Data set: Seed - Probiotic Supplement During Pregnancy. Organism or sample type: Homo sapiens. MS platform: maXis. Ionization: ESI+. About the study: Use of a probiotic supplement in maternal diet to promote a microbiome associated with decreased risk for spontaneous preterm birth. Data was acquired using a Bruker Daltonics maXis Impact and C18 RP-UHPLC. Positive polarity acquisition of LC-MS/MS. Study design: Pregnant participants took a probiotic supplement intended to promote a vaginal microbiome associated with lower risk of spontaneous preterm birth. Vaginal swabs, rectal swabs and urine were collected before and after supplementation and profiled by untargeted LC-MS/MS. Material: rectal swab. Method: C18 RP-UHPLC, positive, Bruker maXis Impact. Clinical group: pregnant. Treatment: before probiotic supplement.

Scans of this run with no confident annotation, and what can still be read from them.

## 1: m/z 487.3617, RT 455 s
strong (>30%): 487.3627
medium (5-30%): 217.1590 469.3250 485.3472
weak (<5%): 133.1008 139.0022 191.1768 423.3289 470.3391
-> Losses from the precursor: NH3 to 470.3391. Formula candidates: C28H47N4O3+ (100% of fragment height). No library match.

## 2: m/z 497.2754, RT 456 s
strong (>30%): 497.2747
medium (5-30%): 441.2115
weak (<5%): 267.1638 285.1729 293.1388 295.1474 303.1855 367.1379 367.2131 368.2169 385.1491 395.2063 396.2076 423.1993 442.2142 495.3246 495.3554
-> Ion formula C28H43NaO4P+; adduct and structure open. Another ion of the same compound would help confirm this.

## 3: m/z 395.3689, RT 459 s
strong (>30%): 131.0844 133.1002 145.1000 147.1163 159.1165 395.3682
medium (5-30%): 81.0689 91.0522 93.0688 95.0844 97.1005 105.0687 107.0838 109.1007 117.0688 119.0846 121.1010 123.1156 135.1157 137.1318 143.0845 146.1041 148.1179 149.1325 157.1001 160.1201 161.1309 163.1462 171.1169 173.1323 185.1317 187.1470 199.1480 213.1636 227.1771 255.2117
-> Best ion formula, uncertain: C29H47+.
Fragment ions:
  81.0689 = C6H9+
  93.0688 = C7H9+
  95.0844 = C7H11+
  97.1005 = C7H13+
  105.0687 = C8H9+
  107.0838 = C8H11+
  109.1007 = C8H13+
  117.0688 = C9H9+
  119.0846 = C9H11+
  121.1010 = C9H13+
  123.1156 = C9H15+
  131.0844 = C10H11+
  133.1002 = C10H13+
  135.1157 = C10H15+
  137.1318 = C10H17+
  143.0845 = C11H11+
  145.1000 = C11H13+
  147.1163 = C11H15+
  149.1325 = C11H17+
  157.1001 = C12H13+
  159.1165 = C12H15+
  161.1309 = C12H17+
  171.1169 = C13H15+
  173.1323 = C13H17+
  185.1317 = C14H17+
  187.1470 = C14H19+
  199.1480 = C15H19+
  213.1636 = C16H21+
  227.1771 = C17H23+
  255.2117 = C19H27+
  395.3682 = C29H47+ precursor
Structure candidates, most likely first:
  Ikshusterol, CCC(CCC(C)C1CCC2C3C(O)C=C4CC(O)CCC4(C)C3CCC12C)C(C)C as [M+H-2H2O]+: 0.19
  Stigmast-4-ene-3,6-diol, CCC(CCC(C)C1CCC2C3CC(O)C4=CC(O)CCC4(C)C3CCC12C)C(C)C as [M+H-2H2O]+: 0.04
  CCC(CCC(C)C1CCC2C3C=CC4=CC=CCC4(C)C3CCC12C)C(C)C as [M+H]+: 0.04
  not listed: 0.73

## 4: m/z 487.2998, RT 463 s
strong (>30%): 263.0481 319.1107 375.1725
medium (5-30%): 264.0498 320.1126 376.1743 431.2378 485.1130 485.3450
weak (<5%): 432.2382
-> [M+H]+ of C29H43O4P; best candidate, uncertain: CC(C)(C)c1cc2c(c(C(C)(C)C)c1)OP(=O)(O)Oc1c(cc(C(C)(C)C)cc1C(C)(C)C)C2. Likely class: Organic phosphoric acids and derivatives.
Fragment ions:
  319.1107 = C17H20O4P+
  375.1725 = C21H28O4P+
  431.2378 = C25H36O4P+
Structure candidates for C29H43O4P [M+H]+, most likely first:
  CC(C)(C)c1cc2c(c(C(C)(C)C)c1)OP(=O)(O)Oc1c(cc(C(C)(C)C)cc1C(C)(C)C)C2: 0.58
  not listed: 0.42

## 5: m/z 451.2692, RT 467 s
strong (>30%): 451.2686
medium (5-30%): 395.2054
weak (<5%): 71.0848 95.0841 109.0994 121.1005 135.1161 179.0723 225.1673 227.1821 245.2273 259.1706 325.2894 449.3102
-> [M+H]+ of C25H38O7; best candidate, uncertain: Laserpitin, CC=C(C)C(=O)OC1CC(C)(O)C(=O)C(OC(=O)C(C)=CC)C2(C)CCC(O)(C(C)C)C12. A better scan would help confirm this.
Fragment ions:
  71.0848 = C5H11+
  95.0841 = C7H11+
  121.1005 = C9H13+
  135.1161 = C10H15+
  179.0723 = C10H11O3+
  227.1821 = C17H23+
  245.2273 = C18H29+
  259.1706 = C17H23O2+
  395.2054 = C21H31O7+
  451.2686 = C25H39O7+ precursor
Structure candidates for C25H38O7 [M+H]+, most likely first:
  Laserpitin, CC=C(C)C(=O)OC1CC(C)(O)C(=O)C(OC(=O)C(C)=CC)C2(C)CCC(O)(C(C)C)C12: 0.57
  not listed: 0.43

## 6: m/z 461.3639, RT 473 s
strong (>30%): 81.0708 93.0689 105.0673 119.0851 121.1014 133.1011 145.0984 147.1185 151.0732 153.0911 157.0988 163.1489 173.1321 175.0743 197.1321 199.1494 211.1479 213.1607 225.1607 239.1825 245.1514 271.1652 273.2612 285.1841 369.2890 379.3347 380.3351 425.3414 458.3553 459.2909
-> Best ion formula, uncertain: C29H49O4+.
Fragment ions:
  81.0708 = C6H9+
  93.0689 = C7H9+
  119.0851 = C9H11+
  121.1014 = C9H13+
  133.1011 = C10H13+
  147.1185 = C11H15+
  153.0911 = C9H13O2+
  163.1489 = C12H19+
  173.1321 = C13H17+
  175.0743 = C11H11O2+
  197.1321 = C15H17+
  199.1494 = C15H19+
  211.1479 = C16H19+
  239.1825 = C18H23+
  245.1514 = C16H21O2+
  273.2612 = C20H33+
  379.3347 = C28H43+
  425.3414 = C29H45O2+
Structure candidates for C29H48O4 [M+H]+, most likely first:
  Lexacalcitol, C=C1C(=CC=C2CCCC3(C)C2CCC3C(C)OCCCC(O)(CC)CC)CC(O)CC1O: 0.24
  not listed: 0.76

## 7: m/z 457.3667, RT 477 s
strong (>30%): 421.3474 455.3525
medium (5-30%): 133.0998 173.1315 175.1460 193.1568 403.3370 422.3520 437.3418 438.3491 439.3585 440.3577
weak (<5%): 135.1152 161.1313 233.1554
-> Best ion formula, uncertain: C30H49O3+. A better scan would help confirm this.

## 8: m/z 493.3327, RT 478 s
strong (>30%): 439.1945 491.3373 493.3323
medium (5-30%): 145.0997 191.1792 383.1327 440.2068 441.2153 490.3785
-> Best ion formula, uncertain: C30H46NaO4+. Another ion of the same compound would help confirm this.

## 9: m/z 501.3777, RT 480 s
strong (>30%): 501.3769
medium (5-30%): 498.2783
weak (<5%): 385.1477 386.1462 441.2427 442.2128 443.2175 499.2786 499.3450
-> Best ion formula, uncertain: C28H53O7+. Another ion of the same compound would help confirm this.

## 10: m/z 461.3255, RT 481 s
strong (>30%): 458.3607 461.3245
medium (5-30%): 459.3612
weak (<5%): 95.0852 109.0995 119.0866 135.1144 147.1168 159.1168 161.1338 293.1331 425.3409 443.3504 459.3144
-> Best ion formula, uncertain: C28H45O5+. This spectrum alone may not be enough to confirm it.

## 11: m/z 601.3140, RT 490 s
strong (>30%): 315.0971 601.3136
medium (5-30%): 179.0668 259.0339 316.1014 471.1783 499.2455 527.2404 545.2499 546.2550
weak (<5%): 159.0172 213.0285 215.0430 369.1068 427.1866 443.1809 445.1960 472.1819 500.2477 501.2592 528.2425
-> Likely formula C28H51O10P ([M+Na]+, ion C28H51NaO10P+). A better scan would help confirm this.
Fragment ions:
  159.0172 = C4H9NaO3P+
  179.0668 = C8H12NaO3+
  213.0285 = C7H11NaO4P+
  215.0430 = C7H13NaO4P+
  369.1068 = C15H23NaO7P+
  427.1866 = C19H33NaO7P+
  443.1809 = C19H33NaO8P+
  471.1783 = C20H33NaO9P+
  527.2404 = C24H41NaO9P+
  545.2499 = C24H43NaO10P+
  601.3136 = C28H51NaO10P+ precursor

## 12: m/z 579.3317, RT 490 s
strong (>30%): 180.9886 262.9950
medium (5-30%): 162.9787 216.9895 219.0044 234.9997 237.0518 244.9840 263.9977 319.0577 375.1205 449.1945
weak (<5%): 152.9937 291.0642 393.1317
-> Likely formula C28H51O10P ([M+H]+, ion C28H52O10P+). A better scan would help confirm this.
Fragment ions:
  152.9937 = C3H6O5P+
  162.9787 = C4H4O5P+
  180.9886 = C4H6O6P+
  216.9895 = C7H6O6P+
  219.0044 = C7H8O6P+
  234.9997 = C7H8O7P+
  237.0518 = C8H14O6P+
  244.9840 = C8H6O7P+
  393.1317 = C16H26O9P+
  449.1945 = C20H34O9P+
Structure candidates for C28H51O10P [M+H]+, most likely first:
  CCCCOC(=O)CC(C(=O)OCCCC)P(=O)(OCCCC)C(CC(=O)OCCCC)C(=O)OCCCC (in silico): 0.11
  not listed: 0.89

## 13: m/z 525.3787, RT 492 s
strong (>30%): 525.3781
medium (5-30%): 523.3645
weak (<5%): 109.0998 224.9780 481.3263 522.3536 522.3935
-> Ion formula C28H54NaO7+; adduct and structure open. A better scan would help confirm this.

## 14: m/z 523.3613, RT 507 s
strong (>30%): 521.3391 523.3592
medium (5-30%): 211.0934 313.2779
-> Best ion formula, uncertain: C28H52NaO7+. A better scan would help confirm this.

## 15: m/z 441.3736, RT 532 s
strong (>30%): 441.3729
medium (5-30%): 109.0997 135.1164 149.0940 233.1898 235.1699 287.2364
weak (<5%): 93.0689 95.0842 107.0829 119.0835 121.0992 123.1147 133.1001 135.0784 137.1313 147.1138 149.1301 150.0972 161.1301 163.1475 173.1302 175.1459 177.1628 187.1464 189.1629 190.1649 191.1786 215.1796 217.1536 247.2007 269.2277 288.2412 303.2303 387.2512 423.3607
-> [M+H]+ of C30H48O2, probably 11-oxo-alpha-amyrin, CC1CCC2(C)CCC3(C)C(=CC(=O)C4C5(C)CCC(O)C(C)(C)C5CCC43C)C2C1C.
Fragment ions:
  93.0689 = C7H9+
  95.0842 = C7H11+
  109.0997 = C8H13+
  133.1001 = C10H13+
  135.1164 = C10H15+
  137.1313 = C10H17+
  163.1475 = C12H19+
  177.1628 = C13H21+
  187.1464 = C14H19+
  189.1629 = C14H21+
  191.1786 = C14H23+
  215.1796 = C16H23+
  233.1898 = C16H25O+
  235.1699 = C15H23O2+
  269.2277 = C20H29+
  287.2364 = C20H31O+
  303.2303 = C20H31O2+
  423.3607 = C30H47O+
  441.3729 = C30H49O2+ precursor
Structure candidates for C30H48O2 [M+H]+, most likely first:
  11-oxo-alpha-amyrin, CC1CCC2(C)CCC3(C)C(=CC(=O)C4C5(C)CCC(O)C(C)(C)C5CCC43C)C2C1C: 0.72
  11-oxo-beta-amyrin, CC1(C)CCC2(C)CCC3(C)C(=CC(=O)C4C5(C)CCC(O)C(C)(C)C5CCC43C)C2C1: 0.16
  not listed: 0.12

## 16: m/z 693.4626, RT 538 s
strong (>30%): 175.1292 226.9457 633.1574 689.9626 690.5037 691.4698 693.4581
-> Best ion formula, uncertain: C37H66NaO10+. A better scan would help confirm this.
